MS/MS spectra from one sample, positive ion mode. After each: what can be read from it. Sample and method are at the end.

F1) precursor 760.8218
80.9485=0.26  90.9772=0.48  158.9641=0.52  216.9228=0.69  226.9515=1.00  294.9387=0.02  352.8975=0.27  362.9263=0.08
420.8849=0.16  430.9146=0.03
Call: Likely salt cluster ion: C10H10O20ClNa12+. (p = 0.74). Retention 43 s.

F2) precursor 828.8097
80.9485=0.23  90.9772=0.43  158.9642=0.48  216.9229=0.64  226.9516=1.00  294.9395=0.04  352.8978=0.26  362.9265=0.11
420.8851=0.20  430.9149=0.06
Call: Likely salt cluster ion: C11H11O22ClNa13+. (p = 0.81). Retention 43 s.

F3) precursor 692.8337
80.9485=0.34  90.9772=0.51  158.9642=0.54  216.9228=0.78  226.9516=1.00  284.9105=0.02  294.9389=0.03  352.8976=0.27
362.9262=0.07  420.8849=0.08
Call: Reads as inorganic or metal-containing ion. (p = 0.80). Retention 44 s.

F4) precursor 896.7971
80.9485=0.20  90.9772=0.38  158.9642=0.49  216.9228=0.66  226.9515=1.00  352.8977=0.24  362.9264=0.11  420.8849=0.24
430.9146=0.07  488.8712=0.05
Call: Likely salt cluster ion: C12H12O24ClNa14+. (p = 0.86). Retention 44 s.

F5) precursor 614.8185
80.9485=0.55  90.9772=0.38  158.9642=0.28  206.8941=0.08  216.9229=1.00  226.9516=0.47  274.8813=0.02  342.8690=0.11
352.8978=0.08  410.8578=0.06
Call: Reads as inorganic or metal-containing ion. (p = 0.80). Retention 45 s.

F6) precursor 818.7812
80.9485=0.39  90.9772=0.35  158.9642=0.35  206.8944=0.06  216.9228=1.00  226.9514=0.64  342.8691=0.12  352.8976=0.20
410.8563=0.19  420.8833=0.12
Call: Likely salt cluster ion: C10H10O20Cl2Na13+. (p = 0.88). Retention 45 s.

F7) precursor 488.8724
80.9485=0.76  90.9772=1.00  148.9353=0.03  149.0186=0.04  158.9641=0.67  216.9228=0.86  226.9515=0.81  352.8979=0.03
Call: Reads as inorganic or metal-containing ion. (p = 0.80). Retention 46 s.

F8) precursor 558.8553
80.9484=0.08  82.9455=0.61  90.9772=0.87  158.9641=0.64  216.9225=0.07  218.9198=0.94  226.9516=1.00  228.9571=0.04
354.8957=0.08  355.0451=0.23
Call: Reads as inorganic or metal-containing ion. (p = 0.80). Retention 46 s.

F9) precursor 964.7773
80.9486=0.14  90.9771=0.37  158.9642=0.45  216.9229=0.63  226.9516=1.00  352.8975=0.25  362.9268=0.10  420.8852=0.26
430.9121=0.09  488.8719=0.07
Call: Likely salt cluster ion: C13H13O26ClNa15+. (p = 0.94). Retention 47 s.

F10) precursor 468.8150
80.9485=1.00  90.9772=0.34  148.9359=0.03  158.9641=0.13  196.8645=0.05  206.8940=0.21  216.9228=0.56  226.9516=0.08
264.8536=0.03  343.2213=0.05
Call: Reads as inorganic or metal-containing ion. (p = 0.80). Retention 54 s.

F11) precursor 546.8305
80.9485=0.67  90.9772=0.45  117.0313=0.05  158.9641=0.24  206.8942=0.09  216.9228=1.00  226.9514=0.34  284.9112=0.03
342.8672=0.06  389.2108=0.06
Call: Reads as inorganic or metal-containing ion. (p = 0.80). Retention 54 s.

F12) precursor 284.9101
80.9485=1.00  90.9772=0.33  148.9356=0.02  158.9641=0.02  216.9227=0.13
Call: Reads as inorganic or metal-containing ion. (p = 0.80). Retention 55 s.

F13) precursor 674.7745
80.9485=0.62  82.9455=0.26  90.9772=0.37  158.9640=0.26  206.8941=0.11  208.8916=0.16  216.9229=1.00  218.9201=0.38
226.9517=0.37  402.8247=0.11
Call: Reads as inorganic or metal-containing ion. (p = 0.80). Retention 55 s.

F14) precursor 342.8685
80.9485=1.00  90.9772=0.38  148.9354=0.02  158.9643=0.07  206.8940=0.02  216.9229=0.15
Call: Reads as inorganic or metal-containing ion. (p = 0.80). Retention 58 s.

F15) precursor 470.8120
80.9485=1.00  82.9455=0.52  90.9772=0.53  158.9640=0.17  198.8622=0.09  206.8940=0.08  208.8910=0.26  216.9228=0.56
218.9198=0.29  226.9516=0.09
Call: Reads as inorganic or metal-containing ion. (p = 0.80). Retention 60 s.

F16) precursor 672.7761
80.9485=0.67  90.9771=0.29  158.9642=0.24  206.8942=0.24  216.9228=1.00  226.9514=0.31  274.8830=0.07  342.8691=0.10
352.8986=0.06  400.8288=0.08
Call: Reads as inorganic or metal-containing ion. (p = 0.80). Retention 61 s.

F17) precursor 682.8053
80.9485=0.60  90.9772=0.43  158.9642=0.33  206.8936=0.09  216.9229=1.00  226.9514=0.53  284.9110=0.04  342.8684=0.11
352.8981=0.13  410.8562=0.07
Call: Reads as inorganic or metal-containing ion. (p = 0.80). Retention 64 s.

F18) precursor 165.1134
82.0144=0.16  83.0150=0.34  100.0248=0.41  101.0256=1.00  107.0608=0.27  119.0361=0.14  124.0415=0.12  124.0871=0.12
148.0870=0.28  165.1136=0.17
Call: The ion is C8H13N4+. A better scan would help confirm this. Much of the strong signal is not assigned to this ion. Retention 65 s.

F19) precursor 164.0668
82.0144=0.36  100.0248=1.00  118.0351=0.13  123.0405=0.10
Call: Likely magnesium adduct ion: MgC6H10N3O+. (p = 0.56). Retention 66 s.

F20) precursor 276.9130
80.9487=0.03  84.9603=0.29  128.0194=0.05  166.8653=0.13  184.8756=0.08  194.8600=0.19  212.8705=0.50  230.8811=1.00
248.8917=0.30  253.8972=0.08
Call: Reads as inorganic or metal-containing ion. (p = 0.80). Retention 68 s.

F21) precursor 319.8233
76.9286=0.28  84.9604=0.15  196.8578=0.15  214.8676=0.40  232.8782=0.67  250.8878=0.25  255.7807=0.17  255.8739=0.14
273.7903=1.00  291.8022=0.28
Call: Reads as inorganic or metal-containing ion. (p = 0.65). Retention 73 s.

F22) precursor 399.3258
81.0705=0.13[C6H9+]  95.0861=0.14[C7H11+]  105.0702=0.12[C8H9+]  121.1014=0.12[C9H13+]  135.1170=0.15[C10H15+]  215.1790=0.14  255.2107=1.00[C19H27+]  285.2575=0.33
381.3149=0.16  399.3260=0.33[C27H43O2+ precursor]
Call: C27H43O2+; most likely C27H42O2 as [M+H]+. No structure assigned. (p = 0.80). Retention 526 s.
Ranked candidates: CC1CCC2(OC1)OC1C=C3C4CCC5CCCCC5(C)C4CCC3(C)C1C2C as [M+H]+: 30%; Tigogenin, CC1CCC2(OC1)OC1CC3C4CCC5CC(O)CCC5(C)C4CCC3(C)C1C2C as [M+H-H2O]+: 20%; CC1C2C(CC3C4CC=C5CCCCC5(C)C4CCC32C)OC12CCC(C)(C)O2 as [M+H]+: 3%; something else: 47%

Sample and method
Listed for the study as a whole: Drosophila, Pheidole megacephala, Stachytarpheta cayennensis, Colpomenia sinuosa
Acquired on: Q Exactive
Method: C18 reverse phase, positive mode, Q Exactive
Latitude and longitude as deposited: 21.64 N, 158.06 W
Extract: methanol-water (7:3)
Project: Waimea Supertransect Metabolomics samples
